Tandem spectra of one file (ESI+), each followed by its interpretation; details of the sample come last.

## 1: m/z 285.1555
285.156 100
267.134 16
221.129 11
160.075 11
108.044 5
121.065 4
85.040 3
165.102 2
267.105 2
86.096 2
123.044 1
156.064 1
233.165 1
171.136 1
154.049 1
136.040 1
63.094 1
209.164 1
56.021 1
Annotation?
Low-mass fragments fit 165.102 C9H13N2O+, 123.044 C7H7O2+, 121.065 C8H9O+, 108.044 C6H6NO+, 86.096 C5H12N+, 85.040 C3H5N2O+. No confident formula. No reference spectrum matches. tR 475 s.

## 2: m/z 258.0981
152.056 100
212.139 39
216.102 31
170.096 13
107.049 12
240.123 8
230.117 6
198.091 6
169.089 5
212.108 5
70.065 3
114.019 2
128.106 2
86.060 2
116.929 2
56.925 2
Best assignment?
Low-mass fragments fit 107.049 C7H7O+. No confident formula. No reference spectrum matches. tR 472 s.

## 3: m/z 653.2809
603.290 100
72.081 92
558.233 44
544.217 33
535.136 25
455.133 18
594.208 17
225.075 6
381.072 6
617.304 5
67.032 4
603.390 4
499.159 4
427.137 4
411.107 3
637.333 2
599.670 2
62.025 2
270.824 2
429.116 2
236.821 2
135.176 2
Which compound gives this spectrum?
Precursor loses C3H9N to 594.208. Low-mass fragments fit 72.081 C4H10N+. No confident formula. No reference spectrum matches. tR 487 s.

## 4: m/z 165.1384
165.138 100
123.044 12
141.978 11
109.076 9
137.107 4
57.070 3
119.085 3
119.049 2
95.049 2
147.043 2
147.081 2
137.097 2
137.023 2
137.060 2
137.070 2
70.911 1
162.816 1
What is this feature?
Ion formula C10H17N2+; adduct and structure open. This scan alone may not settle the call. tR 454 s.

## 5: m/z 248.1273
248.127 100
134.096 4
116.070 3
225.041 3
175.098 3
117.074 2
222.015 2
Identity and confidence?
Tentative composition C14H18NO3+. Confidence 0.82. tR 454 s.
Structure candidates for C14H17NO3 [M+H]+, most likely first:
- 4-benzyl-3-butanoyl-1,3-oxazolidin-2-one, CCCC(=O)N1C(=O)OCC1Cc1ccccc1 (0.12)
- something else (0.88)
Peak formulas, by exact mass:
- 248.127: precursor
- 175.098: C11H13NO+•
- 134.096: C9H12N+
- 116.070: C5H10NO2+

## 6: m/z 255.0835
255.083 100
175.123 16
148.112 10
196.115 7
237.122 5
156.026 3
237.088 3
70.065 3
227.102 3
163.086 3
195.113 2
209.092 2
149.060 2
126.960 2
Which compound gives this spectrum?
Low-mass fragments fit 70.065 C4H8N+. Commonly read as 70.065 (proline immonium), though other structures fit. No confident formula. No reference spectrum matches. tR 469 s.

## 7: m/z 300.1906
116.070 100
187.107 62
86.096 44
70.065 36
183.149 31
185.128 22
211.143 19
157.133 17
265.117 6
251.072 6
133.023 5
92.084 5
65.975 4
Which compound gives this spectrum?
[M+H]+ of C14H25N3O4; a weak lead is Leu-Ala-Pro, CC(C)CC(N)C(=O)NC(C)C(=O)N1CCCC1C(=O)O or something close to it. Confidence 0.51. tR 474 s.
Structure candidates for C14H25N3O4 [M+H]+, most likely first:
- Leu-Ala-Pro, CC(C)CC(N)C(=O)NC(C)C(=O)N1CCCC1C(=O)O (0.08)
- Ile-Ala-Pro, CCC(C)C(N)C(=O)NC(C)C(=O)N1CCCC1C(=O)O (0.05)
- something else (0.87)
Peak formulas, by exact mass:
- 211.143: C11H19N2O2+ (loss of C3H7NO2)
- 187.107: C8H15N2O3+
- 185.128: C9H17N2O2+
- 183.149: C10H19N2O+
- 157.133: C8H17N2O+
- 116.070: C5H10NO2+
- 86.096: C5H12N+
- 70.065: C4H8N+

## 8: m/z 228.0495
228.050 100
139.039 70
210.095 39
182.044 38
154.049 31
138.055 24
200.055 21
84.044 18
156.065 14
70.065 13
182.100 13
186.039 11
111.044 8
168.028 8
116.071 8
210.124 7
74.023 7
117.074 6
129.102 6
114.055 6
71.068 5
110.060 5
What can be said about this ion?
Likely formula C9H9NO6 ([M+H]+, ion C9H10NO6+). Confidence 0.71. tR 450 s.
Peak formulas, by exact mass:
- 228.050: precursor
- 200.055: C8H10NO5+ (loss of CO)
- 186.039: C7H8NO5+ (loss of C2H2O)
- 182.044: C8H8NO4+ (loss of CH2O2)
- 168.028: C7H6NO4+ (loss of C2H4O2)
- 156.065: C7H10NO3+ (loss of C2O3)
- 154.049: C7H8NO3+ (loss of C2H2O3)
- 139.039: C7H7O3+ (loss of C2H3NO3)
- 138.055: C7H8NO2+ (loss of C2H2O4)
- 114.055: C5H8NO2+
- 111.044: C6H7O2+
- 110.060: C6H8NO+
- 84.044: C4H6NO+
- 74.023: C2H4NO2+

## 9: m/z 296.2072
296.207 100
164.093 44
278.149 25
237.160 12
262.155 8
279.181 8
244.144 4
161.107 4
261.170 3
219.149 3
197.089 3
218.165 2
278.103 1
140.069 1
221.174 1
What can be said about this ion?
Precursor loses NH3 to 279.181. Low-mass fragments fit 164.093 C7H10N5+, 161.107 C10H13N2+. No confident formula. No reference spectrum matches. tR 480 s.

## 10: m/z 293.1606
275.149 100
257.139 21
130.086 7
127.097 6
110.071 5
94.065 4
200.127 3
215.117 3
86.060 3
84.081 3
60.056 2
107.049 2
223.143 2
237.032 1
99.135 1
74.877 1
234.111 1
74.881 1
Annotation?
Precursor loses H2O to 275.149, 2 H2O to 257.139. Ranked ion formulas (unconfirmed): C14H21N4O3+ (score 0.84, explains 86%). If right, neutral C14H20N4O3, [M+H]+. If C14H21N4O3+: fragments: 275.149 C14H19N4O2+, 257.139 C14H17N4O+, 130.086 C6H12NO2+, 127.097 C5H11N4+, 110.071 C5H8N3+, 94.065 C6H8N+. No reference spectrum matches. tR 466 s.

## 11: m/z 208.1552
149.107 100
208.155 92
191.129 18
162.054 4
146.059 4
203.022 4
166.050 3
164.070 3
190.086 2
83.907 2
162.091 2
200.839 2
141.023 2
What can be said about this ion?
Likely formula C10H17N5 ([M+H]+, ion C10H18N5+). Confidence 0.81. tR 483 s.
Structure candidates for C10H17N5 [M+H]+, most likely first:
- 2-[4-(pyridin-2-ylamino)butyl]guanidine, NC(N)=NCCCCNc1ccccn1 (0.16)
- Cc1cc(N)nc(CCCN=C(N)N)c1 (in silico) (0.03)
- something else (0.81)
Peak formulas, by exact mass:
- 208.155: precursor
- 191.129: C10H15N4+ (loss of NH3)
- 149.107: C9H13N2+ (loss of CH5N3)

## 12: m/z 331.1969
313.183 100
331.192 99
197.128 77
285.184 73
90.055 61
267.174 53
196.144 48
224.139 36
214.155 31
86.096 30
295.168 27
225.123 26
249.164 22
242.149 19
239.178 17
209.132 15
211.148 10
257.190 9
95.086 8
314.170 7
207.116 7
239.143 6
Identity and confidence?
Low-mass fragments fit 95.086 C7H11+, 90.055 C3H8NO2+, 86.096 C5H12N+. Commonly read as 86.096 (leucine or isoleucine immonium), though other structures fit. No confident formula. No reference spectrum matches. tR 453 s.

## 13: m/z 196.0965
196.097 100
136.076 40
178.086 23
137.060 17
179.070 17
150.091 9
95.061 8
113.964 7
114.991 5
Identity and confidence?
Ion formula C10H14NO3+; adduct and structure open. This scan alone may not settle the call. Confidence 0.97. tR 458 s.
Peak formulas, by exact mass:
- 196.097: precursor
- 179.070: C10H11O3+ (loss of NH3)
- 178.086: C10H12NO2+ (loss of H2O)
- 150.091: C9H12NO+ (loss of CH2O2)
- 137.060: C8H9O2+ (loss of C2H5NO)
- 136.076: C8H10NO+ (loss of C2H4O2)

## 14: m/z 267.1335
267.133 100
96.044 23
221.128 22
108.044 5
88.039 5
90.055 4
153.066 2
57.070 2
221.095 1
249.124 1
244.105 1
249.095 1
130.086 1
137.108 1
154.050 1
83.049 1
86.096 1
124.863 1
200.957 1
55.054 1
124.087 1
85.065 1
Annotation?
[M+H]+ of C13H18N2O4; a weak lead is 4-methyl-2-[(2-pyridin-3-yloxyacetyl)amino]pentanoic acid, CC(C)CC(NC(=O)COc1cccnc1)C(=O)O or something close to it. Likely class: Carboxylic acids and derivatives. Confidence 0.50. tR 464 s.
Structure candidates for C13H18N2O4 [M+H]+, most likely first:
- 4-methyl-2-[(2-pyridin-3-yloxyacetyl)amino]pentanoic acid, CC(C)CC(NC(=O)COc1cccnc1)C(=O)O (0.14)
- something else (0.86)
Peak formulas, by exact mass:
- 267.133: precursor
- 249.124: C13H17N2O3+ (loss of H2O)
- 221.128: C12H17N2O2+ (loss of CH2O2)
- 154.050: C7H8NO3+
- 153.066: C7H9N2O2+
- 137.108: C8H13N2+
- 130.086: C6H12NO2+
- 108.044: C6H6NO+
- 96.044: C5H6NO+
- 90.055: C3H8NO2+
- 88.039: C3H6NO2+
- 83.049: C5H7O+
- 57.070: C4H9+

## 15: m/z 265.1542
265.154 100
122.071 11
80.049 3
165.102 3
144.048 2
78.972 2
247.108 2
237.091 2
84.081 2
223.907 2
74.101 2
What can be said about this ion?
Ion formula C14H21N2O3+; adduct and structure open. This ion alone may not settle the call. tR 482 s.

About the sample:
Species: Homo sapiens
Extract: lyophilized
Treatment: omnivore diet
Method: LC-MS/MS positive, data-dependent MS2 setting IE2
Material: stool
Dataset: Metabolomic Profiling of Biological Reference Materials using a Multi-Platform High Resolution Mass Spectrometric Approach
Keywords: Metabolomics, Biofluid
MassIVE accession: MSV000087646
